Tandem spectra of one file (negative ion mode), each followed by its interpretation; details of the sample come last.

Scan(title="F1", pepmass=103.0401, energy=40, msms={103.040: (86, "C4H7O3- (precursor)"), 76.007: 100, 59.014: (76, "C2H3O2-"), 57.035: (59, "C3H5O-")})
Assignment: Ion formula C4H7O3-; adduct and structure open. Confidence 1.00. Elutes at 3.2 min.

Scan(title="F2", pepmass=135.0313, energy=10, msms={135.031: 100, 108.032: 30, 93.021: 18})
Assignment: Tentative composition C5H3N4O-. The spectrum may be mixed. Elutes at 3.2 min.

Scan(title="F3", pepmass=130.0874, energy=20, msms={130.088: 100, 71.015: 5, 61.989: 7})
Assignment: Tentative composition C6H12NO2-. This scan alone may not settle the call. Elutes at 3.2 min.

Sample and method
Instrument: Thermo Orbitrap Exploris 120
Sample metadata: run type: pooled QC; method: QC scan range m/z 70-1050; material: Colon; chromatography: HILIC; Atlantis Premier BEH Z-HILIC Column (2.1 × 100 mm, 1.7 μm)
Project: Untargeted metabolomics of the colon tissues from TIGARf/f mice and TIGARf/fVil1-Cre mice
